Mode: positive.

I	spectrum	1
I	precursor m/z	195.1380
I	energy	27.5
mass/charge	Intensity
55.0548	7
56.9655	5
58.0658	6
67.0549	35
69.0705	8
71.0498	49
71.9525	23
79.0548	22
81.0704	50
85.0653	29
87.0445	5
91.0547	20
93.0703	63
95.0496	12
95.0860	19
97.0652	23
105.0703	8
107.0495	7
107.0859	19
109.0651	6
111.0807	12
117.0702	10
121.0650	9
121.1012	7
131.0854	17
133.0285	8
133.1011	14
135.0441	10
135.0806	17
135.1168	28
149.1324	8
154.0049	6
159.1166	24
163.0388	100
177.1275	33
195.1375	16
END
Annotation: The ion is C12H19O2+.
Assigned peaks: 55.0548 C4H7+; 67.0549 C5H7+; 69.0705 C5H9+; 71.0498 C4H7O+; 79.0548 C6H7+; 81.0704 C6H9+; 85.0653 C5H9O+; 87.0445 C4H7O2+; 91.0547 C7H7+; 93.0703 C7H9+; 95.0496 C6H7O+; 95.0860 C7H11+; 97.0652 C6H9O+ (C6H10O lost); 105.0703 C8H9+ (C4H10O2 lost); 107.0495 C7H7O+ (C5H12O lost); 107.0859 C8H11+ (C4H8O2 lost); 109.0651 C7H9O+ (C5H10O lost); 111.0807 C7H11O+ (C5H8O lost); 117.0702 C9H9+ (C3H10O2 lost); 121.0650 C8H9O+ (C4H10O lost); 121.1012 C9H13+ (C3H6O2 lost); 131.0854 C10H11+ (C2H8O2 lost); 133.1011 C10H13+ (C2H6O2 lost); 135.0806 C9H11O+ (C3H8O lost); 135.1168 C10H15+ (C2H4O2 lost); 149.1324 C11H17+ (CH2O2 lost); 159.1166 C12H15+ (2 H2O lost); 177.1275 C12H17O+ (H2O lost); 195.1375 precursor

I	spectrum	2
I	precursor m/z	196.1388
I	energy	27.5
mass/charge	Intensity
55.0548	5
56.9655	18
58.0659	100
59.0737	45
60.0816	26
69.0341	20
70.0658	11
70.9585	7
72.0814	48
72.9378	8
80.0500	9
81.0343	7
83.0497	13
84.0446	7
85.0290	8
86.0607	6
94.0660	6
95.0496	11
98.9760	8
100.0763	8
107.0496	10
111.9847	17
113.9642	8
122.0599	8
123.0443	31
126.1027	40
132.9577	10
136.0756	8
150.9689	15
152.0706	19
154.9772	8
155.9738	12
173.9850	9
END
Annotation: No confident match or formula.

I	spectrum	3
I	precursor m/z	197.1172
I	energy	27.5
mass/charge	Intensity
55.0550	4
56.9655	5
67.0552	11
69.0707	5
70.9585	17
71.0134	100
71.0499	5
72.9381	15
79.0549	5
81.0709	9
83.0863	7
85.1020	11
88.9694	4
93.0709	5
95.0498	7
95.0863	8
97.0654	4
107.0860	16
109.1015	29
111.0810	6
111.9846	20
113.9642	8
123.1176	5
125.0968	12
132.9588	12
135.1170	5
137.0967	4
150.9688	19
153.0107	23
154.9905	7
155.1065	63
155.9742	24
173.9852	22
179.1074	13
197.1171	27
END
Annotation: Best ion formula, uncertain: C11H17O3+. The call may need more than this one scan.
Assigned peaks: 55.0550 C4H7+; 67.0552 C5H7+; 69.0707 C5H9+; 71.0134 C3H3O2+; 71.0499 C4H7O+; 79.0549 C6H7+; 81.0709 C6H9+; 83.0863 C6H11+; 85.1020 C6H13+; 93.0709 C7H9+; 95.0498 C6H7O+; 95.0863 C7H11+; 97.0654 C6H9O+; 107.0860 C8H11+ (C3H6O3 lost); 109.1015 C8H13+ (C3H4O3 lost); 111.0810 C7H11O+ (C4H6O2 lost); 123.1176 C9H15+ (C2H2O3 lost); 125.0968 C8H13O+ (C3H4O2 lost); 135.1170 C10H15+ (CH2O3 lost); 155.1065 C9H15O2+ (C2H2O lost); 179.1074 C11H15O2+ (H2O lost); 197.1171 precursor

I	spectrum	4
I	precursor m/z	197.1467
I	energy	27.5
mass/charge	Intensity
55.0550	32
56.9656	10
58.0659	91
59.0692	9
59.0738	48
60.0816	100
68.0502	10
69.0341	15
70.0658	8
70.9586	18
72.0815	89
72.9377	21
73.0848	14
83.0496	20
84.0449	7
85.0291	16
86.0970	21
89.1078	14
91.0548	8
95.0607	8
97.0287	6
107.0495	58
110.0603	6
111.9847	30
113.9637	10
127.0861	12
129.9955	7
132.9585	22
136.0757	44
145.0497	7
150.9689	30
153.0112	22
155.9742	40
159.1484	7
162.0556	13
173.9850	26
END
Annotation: Not annotated.

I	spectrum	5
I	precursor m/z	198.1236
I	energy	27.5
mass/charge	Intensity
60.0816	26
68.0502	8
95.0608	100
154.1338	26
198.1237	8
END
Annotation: [M+H]+ of C9H15N3O2, probably Hercynine, C[N+](C)(C)C(Cc1cnc[nH]1)C(=O)[O-]. Class: Carboxylic acids and derivatives.
Chance of each structure for C9H15N3O2 [M+H]+: Hercynine, C[N+](C)(C)C(Cc1cnc[nH]1)C(=O)[O-]: 0.71; none of these: 0.29
Assigned peaks: 60.0816 C3H10N+ protonated trimethylamine; 68.0502 C4H6N+; 95.0608 C5H7N2+; 154.1338 C8H16N3+ (CO2 lost); 198.1237 precursor

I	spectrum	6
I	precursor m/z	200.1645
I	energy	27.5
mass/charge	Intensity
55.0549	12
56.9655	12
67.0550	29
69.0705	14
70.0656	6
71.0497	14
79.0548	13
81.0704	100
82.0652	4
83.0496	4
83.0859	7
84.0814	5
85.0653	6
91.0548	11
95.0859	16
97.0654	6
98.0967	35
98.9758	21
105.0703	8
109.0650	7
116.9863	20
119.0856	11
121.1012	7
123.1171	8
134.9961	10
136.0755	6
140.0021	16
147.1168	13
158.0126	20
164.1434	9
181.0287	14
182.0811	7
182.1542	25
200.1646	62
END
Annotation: Ion C11H22NO2+, likely [M+H]+ of C11H21NO2; structure open.
Assigned peaks: 55.0549 C4H7+; 67.0550 C5H7+; 69.0705 C5H9+; 70.0656 C4H8N+; 71.0497 C4H7O+; 79.0548 C6H7+; 81.0704 C6H9+; 83.0496 C5H7O+; 83.0859 C6H11+; 84.0814 C5H10N+; 85.0653 C5H9O+; 91.0548 C7H7+; 95.0859 C7H11+; 97.0654 C6H9O+; 98.0967 C6H12N+; 105.0703 C8H9+ (C3H13NO2 lost); 109.0650 C7H9O+ (C4H13NO lost); 119.0856 C9H11+ (C2H11NO2 lost); 121.1012 C9H13+ (C2H9NO2 lost); 123.1171 C9H15+ (C2H7NO2 lost); 147.1168 C11H15+ (2 H2O + NH3 lost); 164.1434 C11H18N+ (2 H2O lost); 182.1542 C11H20NO+ (H2O lost); 200.1646 precursor

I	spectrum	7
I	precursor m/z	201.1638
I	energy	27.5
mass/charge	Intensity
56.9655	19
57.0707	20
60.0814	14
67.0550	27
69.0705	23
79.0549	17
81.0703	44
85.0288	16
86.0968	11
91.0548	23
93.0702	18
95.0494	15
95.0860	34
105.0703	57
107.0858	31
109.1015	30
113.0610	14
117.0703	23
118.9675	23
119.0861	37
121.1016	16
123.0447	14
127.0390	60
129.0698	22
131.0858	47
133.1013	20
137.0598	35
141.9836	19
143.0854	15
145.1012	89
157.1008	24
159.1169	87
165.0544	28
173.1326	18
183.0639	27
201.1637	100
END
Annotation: Losses from the precursor: C2H4 to 173.1326, C3H6 to 159.1169, C4H8 to 145.1012, C5H8 to 133.1013. By mass alone: 173.1326 C13H17+, 159.1169 C12H15+, 145.1012 C11H13+, 143.0854 C11H11+, 133.1013 C10H13+, 131.0858 C10H11+, 129.0698 C10H9+, 121.1016 C9H13+, 119.0861 C9H11+, 117.0703 C9H9+, 109.1015 C8H13+, 107.0858 C8H11+, 105.0703 C8H9+, 95.0860 C7H11+, 93.0702 C7H9+, 91.0548 C7H7+, 81.0703 C6H9+, 69.0705 C5H9+. Often a marker: 91.0548 (benzyl or tropylium); isomers are possible.

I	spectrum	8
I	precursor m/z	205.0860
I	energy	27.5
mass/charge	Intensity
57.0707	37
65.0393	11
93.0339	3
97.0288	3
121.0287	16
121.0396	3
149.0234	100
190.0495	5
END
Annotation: [M+H-H2O]+ of C12H14O4; best candidate, uncertain: Monobutyl phthalate, CCCCOC(=O)c1ccccc1C(=O)O. Class: Benzene and substituted derivatives.
Chance of each structure for C12H14O4 [M+H-H2O]+: Monobutyl phthalate, CCCCOC(=O)c1ccccc1C(=O)O: 0.69; none of these: 0.31
Assigned peaks: 57.0707 C4H9+; 65.0393 C5H5+; 121.0287 C7H5O2+ (C5H8O lost); 149.0234 C8H5O3+ (C4H8 lost)

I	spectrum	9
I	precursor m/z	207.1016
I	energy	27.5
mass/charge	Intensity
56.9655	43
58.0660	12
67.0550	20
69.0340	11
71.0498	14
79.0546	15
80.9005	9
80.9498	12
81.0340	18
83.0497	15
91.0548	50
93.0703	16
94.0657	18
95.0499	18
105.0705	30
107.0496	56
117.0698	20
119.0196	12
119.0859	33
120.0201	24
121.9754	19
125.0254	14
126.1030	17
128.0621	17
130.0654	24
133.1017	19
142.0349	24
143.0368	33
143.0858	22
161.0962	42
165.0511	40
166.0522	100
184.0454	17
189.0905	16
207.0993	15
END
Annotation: The ion is C12H15O3+.
Chance of each structure for C12H14O3 [M+H]+: 2-(2-ethyl-2,3-dihydro-1-benzofuran-5-yl)acetic acid, CCC1Cc2cc(CC(=O)O)ccc2O1: 0.10; none of these: 0.90
Assigned peaks: 67.0550 C5H7+; 69.0340 C4H5O+; 71.0498 C4H7O+; 79.0546 C6H7+; 81.0340 C5H5O+; 83.0497 C5H7O+; 91.0548 C7H7+; 93.0703 C7H9+; 95.0499 C6H7O+; 105.0705 C8H9+; 107.0496 C7H7O+; 117.0698 C9H9+ (C3H6O3 lost); 119.0859 C9H11+ (C3H4O3 lost); 120.0201 C7H4O2+•; 128.0621 C10H8+•; 133.1017 C10H13+ (C2H2O3 lost); 143.0858 C11H11+ (CH2O2 + H2O lost); 161.0962 C11H13O+ (CH2O2 lost); 189.0905 C12H13O2+ (H2O lost)

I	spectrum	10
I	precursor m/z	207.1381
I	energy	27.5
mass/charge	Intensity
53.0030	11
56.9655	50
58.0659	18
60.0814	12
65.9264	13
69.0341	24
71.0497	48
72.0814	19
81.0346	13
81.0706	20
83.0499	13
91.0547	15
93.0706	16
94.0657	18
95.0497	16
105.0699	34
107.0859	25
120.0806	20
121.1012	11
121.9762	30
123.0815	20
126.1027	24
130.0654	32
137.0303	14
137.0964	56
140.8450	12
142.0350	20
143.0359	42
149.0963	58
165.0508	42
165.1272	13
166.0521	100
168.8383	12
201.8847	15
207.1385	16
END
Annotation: Losses from the precursor: C2H2O to 165.1272. By mass alone: 165.1272 C11H17O+, 149.0963 C10H13O+, 137.0964 C9H13O+, 121.1012 C9H13+, 107.0859 C8H11+, 105.0699 C8H9+, 95.0497 C6H7O+, 93.0706 C7H9+, 91.0547 C7H7+, 72.0814 C4H10N+, 71.0497 C4H7O+, 69.0341 C4H5O+, 60.0814 C3H10N+.

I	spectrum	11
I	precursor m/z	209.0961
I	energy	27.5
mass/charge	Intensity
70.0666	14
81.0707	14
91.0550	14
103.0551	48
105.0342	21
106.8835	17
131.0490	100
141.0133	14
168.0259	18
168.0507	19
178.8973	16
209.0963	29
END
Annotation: Losses from the precursor: C6H6 to 131.0490. By mass alone: 131.0490 C9H7O+.

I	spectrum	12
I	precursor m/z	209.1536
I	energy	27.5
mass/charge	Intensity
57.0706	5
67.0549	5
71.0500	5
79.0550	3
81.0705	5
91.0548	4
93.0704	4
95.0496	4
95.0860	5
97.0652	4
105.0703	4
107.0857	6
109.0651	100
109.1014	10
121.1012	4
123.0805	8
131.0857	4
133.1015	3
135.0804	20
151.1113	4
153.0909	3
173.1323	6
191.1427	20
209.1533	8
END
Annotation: Ion C13H21O2+, likely [M+H]+ of C13H20O2; structure open.
Assigned peaks: 57.0706 C4H9+; 67.0549 C5H7+; 71.0500 C4H7O+; 81.0705 C6H9+; 95.0496 C6H7O+; 95.0860 C7H11+; 107.0857 C8H11+; 109.0651 C7H9O+; 109.1014 C8H13+; 121.1012 C9H13+ (C4H8O2 lost); 123.0805 C8H11O+ (C5H10O lost); 131.0857 C10H11+ (C3H10O2 lost); 135.0804 C9H11O+ (C4H10O lost); 151.1113 C10H15O+ (C3H6O lost); 173.1323 C13H17+ (2 H2O lost); 191.1427 C13H19O+ (H2O lost); 209.1533 precursor

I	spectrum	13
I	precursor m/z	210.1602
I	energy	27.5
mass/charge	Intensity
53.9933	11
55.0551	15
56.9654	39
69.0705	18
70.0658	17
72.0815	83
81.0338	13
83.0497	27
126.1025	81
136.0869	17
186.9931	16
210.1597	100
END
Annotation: By mass alone: 136.0869 C7H10N3+, 126.1025 C6H12N3+, 83.0497 C5H7O+, 81.0338 C5H5O+, 69.0705 C5H9+.

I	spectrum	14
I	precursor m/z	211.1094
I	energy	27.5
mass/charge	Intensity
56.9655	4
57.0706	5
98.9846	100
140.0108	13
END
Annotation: [M+H]+ of C8H19O4P; best candidate, uncertain: Di-n-butyl phosphate, CCCCOP(=O)(O)OCCCC. Class: Organic phosphoric acids and derivatives.
Chance of each structure for C8H19O4P [M+H]+: Di-n-butyl phosphate, CCCCOP(=O)(O)OCCCC: 0.61; butyl 2-methylpropyl hydrogen phosphate, CCCCOP(=O)(O)OCC(C)C: 0.06; Octyl dihydrogen phosphate, CCCCCCCCOP(=O)(O)O: 0.04; ethyl hexyl hydrogen phosphate, CCCCCCOP(=O)(O)OCC: 0.03; none of these: 0.26
Assigned peaks: 57.0706 C4H9+; 98.9846 H4O4P+

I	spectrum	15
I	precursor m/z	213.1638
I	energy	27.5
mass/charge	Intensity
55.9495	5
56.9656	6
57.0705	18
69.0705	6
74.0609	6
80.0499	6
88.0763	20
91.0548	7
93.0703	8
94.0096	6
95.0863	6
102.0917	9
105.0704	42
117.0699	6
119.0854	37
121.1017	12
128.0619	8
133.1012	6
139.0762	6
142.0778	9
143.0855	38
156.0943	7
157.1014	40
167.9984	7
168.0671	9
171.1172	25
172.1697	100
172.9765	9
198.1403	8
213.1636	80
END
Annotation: The ion is C16H21+.
Assigned peaks: 57.0705 C4H9+; 69.0705 C5H9+; 91.0548 C7H7+; 93.0703 C7H9+; 95.0863 C7H11+; 105.0704 C8H9+; 117.0699 C9H9+ (C7H12 lost); 119.0854 C9H11+ (C7H10 lost); 121.1017 C9H13+ (C7H8 lost); 133.1012 C10H13+ (C6H8 lost); 143.0855 C11H11+ (C5H10 lost); 157.1014 C12H13+ (C4H8 lost); 171.1172 C13H15+ (C3H6 lost); 213.1636 precursor

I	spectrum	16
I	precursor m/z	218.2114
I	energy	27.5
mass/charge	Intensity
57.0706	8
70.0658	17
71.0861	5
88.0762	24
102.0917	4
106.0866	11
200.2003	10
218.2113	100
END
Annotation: [M+H]+ of C12H27NO2; best candidate, uncertain: 2-[2-hydroxyethyl(octyl)amino]ethanol, CCCCCCCCN(CCO)CCO. Class: Organonitrogen compounds.
Chance of each structure: 2-[2-hydroxyethyl(octyl)amino]ethanol, CCCCCCCCN(CCO)CCO as [M+H]+: 0.60; Dodecanoic acid, CCCCCCCCCCCC(=O)O as [M+NH4]+: 0.07; none of these: 0.33
Assigned peaks: 57.0706 C4H9+; 70.0658 C4H8N+; 71.0861 C5H11+; 88.0762 C4H10NO+; 102.0917 C5H12NO+; 106.0866 C4H12NO2+; 218.2113 precursor

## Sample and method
Species named by the depositors: Physcomitrium patens
Instrument: Q Exactive
Project: Reference metabolome of Physcomitrium patens, several tissues, redundant spectra removed
